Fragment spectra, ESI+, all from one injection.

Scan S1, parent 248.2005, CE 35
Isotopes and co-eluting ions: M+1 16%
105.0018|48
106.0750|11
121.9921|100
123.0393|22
Ion formula probably C16H26NO+. A better scan would help confirm this. Much of the strong signal is not assigned to this ion. Eluted at 85.9 min.

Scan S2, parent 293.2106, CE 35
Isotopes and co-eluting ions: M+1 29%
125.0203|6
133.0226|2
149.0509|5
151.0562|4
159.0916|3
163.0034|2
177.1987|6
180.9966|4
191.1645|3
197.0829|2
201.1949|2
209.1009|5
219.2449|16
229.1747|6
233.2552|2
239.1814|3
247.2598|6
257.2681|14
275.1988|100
Ion formula probably C18H29O3+. A better scan would help confirm this. Eluted at 86.4 min.

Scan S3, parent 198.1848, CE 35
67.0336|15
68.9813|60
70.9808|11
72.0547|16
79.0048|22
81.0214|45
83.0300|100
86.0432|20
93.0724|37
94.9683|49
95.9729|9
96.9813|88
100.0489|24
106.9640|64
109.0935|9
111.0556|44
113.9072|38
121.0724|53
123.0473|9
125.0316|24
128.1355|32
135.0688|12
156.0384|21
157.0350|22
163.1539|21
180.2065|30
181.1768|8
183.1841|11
Ion formula probably C12H24NO+. Much of the strong signal is not assigned to this ion. Eluted at 86.4 min.

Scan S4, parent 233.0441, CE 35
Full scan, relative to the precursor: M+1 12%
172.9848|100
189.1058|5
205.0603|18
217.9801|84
Reads as inorganic or metal-containing ion. Estimated probability 0.65. Eluted at 85.8 min.

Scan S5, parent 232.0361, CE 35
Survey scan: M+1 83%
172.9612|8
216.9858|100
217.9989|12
Reads as inorganic or metal-containing ion. Estimated probability 0.65. Eluted at 86.1 min.

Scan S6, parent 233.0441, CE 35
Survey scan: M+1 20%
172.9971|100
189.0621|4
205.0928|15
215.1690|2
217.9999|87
Reads as inorganic or metal-containing ion. A better scan would help confirm this. Estimated probability 0.78. Eluted at 86.3 min.

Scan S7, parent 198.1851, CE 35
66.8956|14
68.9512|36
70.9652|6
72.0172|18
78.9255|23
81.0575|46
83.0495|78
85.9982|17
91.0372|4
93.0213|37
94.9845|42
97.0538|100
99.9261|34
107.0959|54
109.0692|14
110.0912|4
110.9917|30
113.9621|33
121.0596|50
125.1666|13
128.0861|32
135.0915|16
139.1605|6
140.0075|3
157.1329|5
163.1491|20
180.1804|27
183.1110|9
Ion formula probably C12H24NO+. Much of the strong signal is not assigned to this ion. Eluted at 85.5 min.

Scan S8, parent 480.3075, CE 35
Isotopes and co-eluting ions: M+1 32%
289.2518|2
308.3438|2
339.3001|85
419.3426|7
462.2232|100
The ion is C23H47NO7P+. A better scan would help confirm this. Much of the strong signal is not assigned to this ion. Eluted at 86.4 min.

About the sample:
Listed for the study as a whole: Petroselinum crispum, blank sample
Instrument: LTQ-FT (Thermo Fisher Scientific)
Sample metadata: organism: Petroselinum crispum; treatment: cultivation shelf grown; tissue: shoot; cultivar: Paramount
Study: LC-MS analysis of parsley
